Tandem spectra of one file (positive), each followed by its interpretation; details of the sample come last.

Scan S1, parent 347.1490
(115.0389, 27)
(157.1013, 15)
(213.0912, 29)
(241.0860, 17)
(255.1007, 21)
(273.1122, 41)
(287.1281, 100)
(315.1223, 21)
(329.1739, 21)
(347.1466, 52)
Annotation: Ion formula probably C19H23O6+. Estimated probability 0.75. Eluted at 8.8 min.
Peak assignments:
  347.1466 precursor
  315.1223 C18H19O5+ (loss of CH4O)
  287.1281 C17H19O4+ (loss of C2H4O2)
  273.1122 C16H17O4+ (loss of C3H6O2)
  241.0860 C15H13O3+ (loss of C4H10O3)
  213.0912 C14H13O2+ (loss of C5H10O4)
  157.1013 C12H13+ (loss of C7H10O6)
  115.0389 C5H7O3+

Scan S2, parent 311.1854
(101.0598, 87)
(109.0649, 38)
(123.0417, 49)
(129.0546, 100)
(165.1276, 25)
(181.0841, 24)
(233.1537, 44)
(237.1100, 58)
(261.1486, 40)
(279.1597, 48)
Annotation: Likely formula C17H26O5 ([M+H]+, ion C17H27O5+). Estimated probability 0.76. Eluted at 8.9 min.
Peak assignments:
  279.1597 C16H23O4+ (loss of CH4O)
  261.1486 C16H21O3+ (loss of CH6O2)
  233.1537 C15H21O2+ (loss of C2H6O3)
  165.1276 C11H17O+ (loss of C6H10O4)
  129.0546 C6H9O3+ (loss of C11H18O2)
  109.0649 C7H9O+
  101.0598 C5H9O2+

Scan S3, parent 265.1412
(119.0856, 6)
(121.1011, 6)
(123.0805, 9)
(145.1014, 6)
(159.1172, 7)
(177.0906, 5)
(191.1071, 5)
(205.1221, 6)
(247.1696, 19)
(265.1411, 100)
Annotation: Ion formula probably C13H22NaO4+. Estimated probability 0.68. Eluted at 8.9 min.
Peak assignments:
  265.1411 precursor
  205.1221 C13H17O2+ (loss of H5NaO2)
  191.1071 C12H15O2+ (loss of CH7NaO2)
  177.0906 C11H13O2+ (loss of C2H9NaO2)
  159.1172 C12H15+ (loss of CH7NaO4)
  145.1014 C11H13+ (loss of C2H9NaO4)
  121.1011 C9H13+ (loss of C4H9NaO4)
  119.0856 C9H11+ (loss of C4H11NaO4)

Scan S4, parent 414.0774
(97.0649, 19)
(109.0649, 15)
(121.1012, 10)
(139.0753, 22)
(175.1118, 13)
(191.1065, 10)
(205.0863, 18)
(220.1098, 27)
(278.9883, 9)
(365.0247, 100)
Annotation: By mass alone: 139.0753 C8H11O2+, 121.1012 C9H13+, 109.0649 C7H9O+, 97.0649 C6H9O+. Eluted at 9.1 min.

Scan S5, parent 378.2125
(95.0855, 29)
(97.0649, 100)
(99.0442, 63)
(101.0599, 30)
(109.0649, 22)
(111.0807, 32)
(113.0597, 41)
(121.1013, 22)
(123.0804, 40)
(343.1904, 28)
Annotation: Ion formula probably C17H32NO8+. Estimated probability 0.76. Eluted at 9.2 min.
Peak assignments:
  121.1013 C9H13+
  113.0597 C6H9O2+
  111.0807 C7H11O+
  109.0649 C7H9O+
  101.0599 C5H9O2+
  99.0442 C5H7O2+
  97.0649 C6H9O+
  95.0855 C7H11+

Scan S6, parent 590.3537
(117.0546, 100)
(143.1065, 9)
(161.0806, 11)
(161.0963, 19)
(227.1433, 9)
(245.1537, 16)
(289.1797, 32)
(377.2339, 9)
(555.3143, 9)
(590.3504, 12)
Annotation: Likely formula C29H48O11 ([M+NH4]+, ion C29H52NO11+). Estimated probability 0.86. Eluted at 9.2 min.
Peak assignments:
  590.3504 precursor
  289.1797 C18H25O3+
  245.1537 C16H21O2+
  227.1433 C16H19O+
  161.0963 C11H13O+
  161.0806 C7H13O4+
  143.1065 C8H15O2+
  117.0546 C5H9O3+

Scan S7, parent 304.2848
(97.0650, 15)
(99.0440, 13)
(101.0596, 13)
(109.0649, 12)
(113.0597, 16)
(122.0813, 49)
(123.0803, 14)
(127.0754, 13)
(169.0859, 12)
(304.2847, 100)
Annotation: Ion formula probably C17H38NO3+. Estimated probability 0.52. Eluted at 9.3 min.
Peak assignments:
  304.2847 precursor
  127.0754 C7H11O2+ (loss of C10H27NO)
  122.0813 C4H12NO3+ (loss of C13H26)
  113.0597 C6H9O2+ (loss of C11H29NO)
  109.0649 C7H9O+ (loss of C10H29NO2)
  101.0596 C5H9O2+
  99.0440 C5H7O2+
  97.0650 C6H9O+

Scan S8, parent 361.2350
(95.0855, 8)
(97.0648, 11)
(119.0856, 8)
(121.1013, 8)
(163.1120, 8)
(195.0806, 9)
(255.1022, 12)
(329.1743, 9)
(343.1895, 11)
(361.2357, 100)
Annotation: Ion formula probably C20H34NaO4+. Estimated probability 0.56. Eluted at 9.4 min.
Peak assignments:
  361.2357 precursor
  163.1120 C11H15O+ (loss of C9H19NaO3)
  121.1013 C9H13+
  119.0856 C9H11+
  97.0648 C6H9O+
  95.0855 C7H11+

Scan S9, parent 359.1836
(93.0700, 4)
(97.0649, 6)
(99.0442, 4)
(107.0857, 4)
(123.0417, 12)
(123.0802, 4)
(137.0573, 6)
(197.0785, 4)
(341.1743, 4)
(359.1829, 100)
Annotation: Ion formula probably C19H28NaO5+. Another ion of the same compound would help confirm this. Estimated probability 0.81. Eluted at 9.4 min.
Peak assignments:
  359.1829 precursor
  197.0785 C8H14NaO4+ (loss of C11H14O)
  137.0573 C6H10NaO2+
  123.0417 C5H8NaO2+
  107.0857 C8H11+
  99.0442 C5H7O2+
  97.0649 C6H9O+
  93.0700 C7H9+

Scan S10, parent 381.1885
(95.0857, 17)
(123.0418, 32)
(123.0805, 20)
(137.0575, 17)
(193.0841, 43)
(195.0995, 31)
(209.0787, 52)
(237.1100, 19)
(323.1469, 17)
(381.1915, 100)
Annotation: By mass alone: 95.0857 C7H11+. Eluted at 9.5 min.

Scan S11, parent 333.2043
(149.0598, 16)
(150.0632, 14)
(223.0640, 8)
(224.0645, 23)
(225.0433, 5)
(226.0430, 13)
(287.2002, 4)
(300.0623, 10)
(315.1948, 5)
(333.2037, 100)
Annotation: Ion formula probably C18H30NaO4+. Another ion of the same compound would help confirm this. Eluted at 9.9 min.

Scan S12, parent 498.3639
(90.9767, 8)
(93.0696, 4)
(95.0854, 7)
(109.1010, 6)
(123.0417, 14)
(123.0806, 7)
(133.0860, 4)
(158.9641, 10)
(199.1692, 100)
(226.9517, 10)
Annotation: Tentatively CCCCCCCCCC(=O)OCCOCCOCCOCCOCCOCCOCCO (C24H48O9, [M+NH4]+). Class: Fatty Acyls. Estimated probability 0.56. Eluted at 10.1 min.
Peak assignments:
  199.1692 C12H23O2+
  133.0860 C6H13O3+
  109.1010 C8H13+
  95.0854 C7H11+
  93.0696 C7H9+
Possible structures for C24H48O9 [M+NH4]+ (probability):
  CCCCCCCCCC(=O)OCCOCCOCCOCCOCCOCCOCCO: 56%
  other: 44%

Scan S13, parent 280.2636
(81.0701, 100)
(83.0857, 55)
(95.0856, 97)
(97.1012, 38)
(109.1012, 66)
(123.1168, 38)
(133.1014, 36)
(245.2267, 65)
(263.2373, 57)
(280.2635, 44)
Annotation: Probably FA 18:2 amide, C18H33NO, as [M+H]+. Estimated probability 0.78. Eluted at 10.1 min.
Peak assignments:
  280.2635 precursor
  263.2373 C18H31O+ (loss of NH3)
  245.2267 C18H29+ (loss of H2O + NH3)
  133.1014 C10H13+ (loss of C8H21NO)
  123.1168 C9H15+ (loss of C9H19NO)
  109.1012 C8H13+ (loss of C10H21NO)
  97.1012 C7H13+ (loss of C11H21NO)
  95.0856 C7H11+ (loss of C11H23NO)
  83.0857 C6H11+ (loss of C12H23NO)
  81.0701 C6H9+ (loss of C12H25NO)

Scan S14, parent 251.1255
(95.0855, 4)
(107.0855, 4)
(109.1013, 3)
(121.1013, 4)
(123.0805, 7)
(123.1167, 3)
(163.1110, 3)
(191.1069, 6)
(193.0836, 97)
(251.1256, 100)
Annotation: Ion formula probably C12H20NaO4+. Estimated probability 0.83. Eluted at 10.2 min.
Peak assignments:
  251.1256 precursor
  193.0836 C9H14NaO3+ (loss of C3H6O)
  191.1069 C12H15O2+ (loss of H5NaO2)
  107.0855 C8H11+ (loss of C4H9NaO4)

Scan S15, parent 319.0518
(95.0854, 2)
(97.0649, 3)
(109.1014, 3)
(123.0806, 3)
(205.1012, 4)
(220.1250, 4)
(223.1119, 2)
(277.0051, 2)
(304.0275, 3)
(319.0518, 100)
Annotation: Neutral losses: C3H6 to 277.0051. By mass alone: 109.1014 C8H13+, 97.0649 C6H9O+, 95.0854 C7H11+. Eluted at 10.2 min.

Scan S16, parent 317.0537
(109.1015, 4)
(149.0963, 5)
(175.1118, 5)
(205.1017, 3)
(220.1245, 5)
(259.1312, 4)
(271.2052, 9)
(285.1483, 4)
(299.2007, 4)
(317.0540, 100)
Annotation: By mass alone: 109.1015 C8H13+. Eluted at 10.2 min.

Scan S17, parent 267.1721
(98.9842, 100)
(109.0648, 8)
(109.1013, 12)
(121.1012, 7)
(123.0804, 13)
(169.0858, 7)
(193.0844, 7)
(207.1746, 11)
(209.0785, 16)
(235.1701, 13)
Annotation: Ion formula probably C12H28O4P+. Class: Organic phosphoric acids and derivatives. Estimated probability 0.67. Eluted at 10.2 min.
Peak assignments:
  121.1012 C9H13+ (loss of C3H15O4P)
  109.1013 C8H13+ (loss of C4H15O4P)
  109.0648 C7H9O+ (loss of C5H19O3P)
  98.9842 H4O4P+ (loss of C12H24)
Possible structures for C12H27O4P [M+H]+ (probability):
  Tributyl phosphate, CCCCOP(=O)(OCCCC)OCCCC: 32%
  other: 68%

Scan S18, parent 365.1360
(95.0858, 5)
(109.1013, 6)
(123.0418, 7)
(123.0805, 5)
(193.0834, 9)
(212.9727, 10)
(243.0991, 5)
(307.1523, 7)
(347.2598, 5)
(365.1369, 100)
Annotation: Likely formula C20H22O5 ([M+Na]+, ion C20H22NaO5+). Estimated probability 0.88. Eluted at 10.5 min.
Peak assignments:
  365.1369 precursor
  243.0991 C13H16NaO3+ (loss of C7H6O2)
  193.0834 C9H14NaO3+ (loss of C11H8O2)
  123.0418 C5H8NaO2+
  109.1013 C8H13+
  95.0858 C7H11+

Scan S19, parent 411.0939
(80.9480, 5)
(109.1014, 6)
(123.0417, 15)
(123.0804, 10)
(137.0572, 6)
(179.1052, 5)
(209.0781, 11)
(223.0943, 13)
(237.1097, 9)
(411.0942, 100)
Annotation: By mass alone: 109.1014 C8H13+. Eluted at 10.5 min.

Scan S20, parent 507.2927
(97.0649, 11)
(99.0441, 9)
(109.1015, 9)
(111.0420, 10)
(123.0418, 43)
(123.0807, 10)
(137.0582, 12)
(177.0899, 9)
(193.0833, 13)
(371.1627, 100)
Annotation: Ion formula probably C26H44NaO8+. Another ion of the same compound would help confirm this. Eluted at 10.6 min.

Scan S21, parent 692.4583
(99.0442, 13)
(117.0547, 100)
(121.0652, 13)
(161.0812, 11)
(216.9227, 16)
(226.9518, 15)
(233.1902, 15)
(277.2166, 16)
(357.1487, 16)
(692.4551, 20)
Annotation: Likely formula C35H62O12 ([M+NH4]+, ion C35H66NO12+). Class: Benzene and substituted derivatives. A better scan would help confirm this. Estimated probability 0.93. Eluted at 10.7 min.
Peak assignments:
  692.4551 precursor
  357.1487 C24H21O3+
  277.2166 C18H29O2+
  233.1902 C16H25O+
  161.0812 C7H13O4+
  121.0652 C8H9O+
  117.0547 C5H9O3+
  99.0442 C5H7O2+
Possible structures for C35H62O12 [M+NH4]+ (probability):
  COC(=O)COCCOCCOCCOCCOCCOCCOCCOCCOCCOc1ccc(C(C)(C)CC(C)(C)C)cc1 (in silico): 18%
  CCCCCCCCc1ccc(OCCOCCOCCOCCOCCOCCOCCOCCOCCOCC(=O)OC)cc1: 6%
  other: 76%

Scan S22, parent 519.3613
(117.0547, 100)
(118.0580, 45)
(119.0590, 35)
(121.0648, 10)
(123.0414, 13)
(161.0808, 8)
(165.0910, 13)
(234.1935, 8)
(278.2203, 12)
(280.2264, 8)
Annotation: By mass alone: 165.0910 C10H13O2+, 161.0808 C7H13O4+, 121.0648 C8H9O+, 117.0547 C5H9O3+. Eluted at 10.7 min.

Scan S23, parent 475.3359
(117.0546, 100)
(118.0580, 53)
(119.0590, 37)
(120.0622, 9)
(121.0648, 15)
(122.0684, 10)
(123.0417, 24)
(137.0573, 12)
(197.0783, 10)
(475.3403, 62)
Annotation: By mass alone: 121.0648 C8H9O+, 117.0546 C5H9O3+. Eluted at 10.8 min.

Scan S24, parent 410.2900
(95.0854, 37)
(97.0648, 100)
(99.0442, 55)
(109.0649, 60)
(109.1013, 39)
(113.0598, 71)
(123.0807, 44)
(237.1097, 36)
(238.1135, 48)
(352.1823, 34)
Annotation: Ion formula probably C23H40NO5+. Another ion of the same compound would help confirm this. Estimated probability 0.88. Eluted at 10.8 min.
Peak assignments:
  113.0598 C6H9O2+
  109.1013 C8H13+
  109.0649 C7H9O+
  99.0442 C5H7O2+
  97.0648 C6H9O+
  95.0854 C7H11+

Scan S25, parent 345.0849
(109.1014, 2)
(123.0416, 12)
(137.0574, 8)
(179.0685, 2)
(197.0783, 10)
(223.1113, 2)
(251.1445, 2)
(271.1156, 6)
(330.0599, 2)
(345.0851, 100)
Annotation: By mass alone: 109.1014 C8H13+. Eluted at 10.9 min.

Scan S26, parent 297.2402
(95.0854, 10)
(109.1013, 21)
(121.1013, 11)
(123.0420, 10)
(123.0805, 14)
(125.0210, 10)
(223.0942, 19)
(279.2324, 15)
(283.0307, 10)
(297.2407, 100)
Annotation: By mass alone: 95.0854 C7H11+. Eluted at 10.9 min.

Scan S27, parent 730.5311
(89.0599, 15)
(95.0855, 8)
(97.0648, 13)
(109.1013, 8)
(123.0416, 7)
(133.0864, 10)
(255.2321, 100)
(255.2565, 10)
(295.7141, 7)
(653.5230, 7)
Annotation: Tentatively CCCCCCCCCCCCCC(=O)OCCOCCOCCOCCOCCOCCOCCOCCOCCOCCOCCO or a related isomer (C36H72O13, [M+NH4]+). Estimated probability 0.59. Eluted at 11.0 min.
Peak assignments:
  255.2321 C16H31O2+
  133.0864 C6H13O3+
  109.1013 C8H13+
  97.0648 C6H9O+
  95.0855 C7H11+
  89.0599 C4H9O2+
Possible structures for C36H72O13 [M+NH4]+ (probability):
  CCCCCCCCCCCCCC(=O)OCCOCCOCCOCCOCCOCCOCCOCCOCCOCCOCCO: 59%
  other: 41%

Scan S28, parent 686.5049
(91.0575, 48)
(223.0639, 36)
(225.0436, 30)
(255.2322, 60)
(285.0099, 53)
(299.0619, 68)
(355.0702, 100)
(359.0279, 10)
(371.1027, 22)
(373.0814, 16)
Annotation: Reads as siloxane background ion. Estimated probability 0.95. Eluted at 11.0 min.

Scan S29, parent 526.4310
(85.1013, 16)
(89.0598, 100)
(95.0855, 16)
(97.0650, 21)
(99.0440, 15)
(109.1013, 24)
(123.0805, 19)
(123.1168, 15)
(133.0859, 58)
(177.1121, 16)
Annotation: Likely formula C27H56O8 ([M+NH4]+, ion C27H60NO8+). Estimated probability 0.88. Eluted at 11.1 min.
Peak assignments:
  123.1168 C9H15+
  109.1013 C8H13+
  99.0440 C5H7O2+
  97.0650 C6H9O+
  95.0855 C7H11+
  85.1013 C6H13+
Possible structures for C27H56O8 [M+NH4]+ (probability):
  CCCCCCCCCCCCCOCCOCCOCCOCCOCCOCCOCCO: 31%
  CC(C)CCCCCCCCCCOCCOCCOCCOCCOCCOCCOCCO: 6%
  other: 63%

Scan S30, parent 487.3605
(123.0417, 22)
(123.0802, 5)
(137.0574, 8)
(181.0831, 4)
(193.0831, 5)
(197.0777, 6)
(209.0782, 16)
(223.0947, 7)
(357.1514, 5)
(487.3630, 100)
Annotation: Ion formula probably C25H52NaO7+. Another ion of the same compound would help confirm this. Estimated probability 0.73. Eluted at 11.1 min.

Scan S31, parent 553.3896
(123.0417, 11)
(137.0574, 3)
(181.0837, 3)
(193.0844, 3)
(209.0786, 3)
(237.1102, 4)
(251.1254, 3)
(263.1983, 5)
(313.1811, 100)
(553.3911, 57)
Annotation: Ion formula probably C30H58NaO5S+. Estimated probability 0.55. Eluted at 11.2 min.
Peak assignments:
  553.3911 precursor
  313.1811 C15H30NaO3S+
  263.1983 C15H28NaO2+
  123.0417 C5H8NaO2+

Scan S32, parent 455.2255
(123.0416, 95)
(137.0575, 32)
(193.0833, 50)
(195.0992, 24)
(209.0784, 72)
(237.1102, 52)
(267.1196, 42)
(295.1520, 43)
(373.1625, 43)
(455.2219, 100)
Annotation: Ranked ion formulas (unconfirmed): C21H36NaO9+ 0.24. Eluted at 11.3 min.

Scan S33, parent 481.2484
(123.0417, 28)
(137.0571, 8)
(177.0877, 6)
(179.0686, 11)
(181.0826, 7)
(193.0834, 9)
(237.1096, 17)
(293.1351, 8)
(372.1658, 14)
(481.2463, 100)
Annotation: No annotation. Eluted at 11.4 min.

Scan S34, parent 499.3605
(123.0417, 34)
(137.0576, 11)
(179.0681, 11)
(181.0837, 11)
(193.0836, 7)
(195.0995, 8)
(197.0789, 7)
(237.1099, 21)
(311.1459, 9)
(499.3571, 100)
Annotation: Ranked ion formulas (unconfirmed): C26H52NaO7+ 0.17. Eluted at 11.5 min.

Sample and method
Source given for the study: environmental samples
MS platform: Q Exactive
Preparation in this study: Seawater filtered (0.2 um Sterivex), acidified to pH 2, extracted on PPL cartridges, eluted with methanol; analysed by UHPLC-Q Exactive orbitrap LC-MS/MS.
Run details: setting: dark incubation experiment; extract: PPL solid-phase extraction, methanol eluate; material: seawater dissolved organic matter extract
Data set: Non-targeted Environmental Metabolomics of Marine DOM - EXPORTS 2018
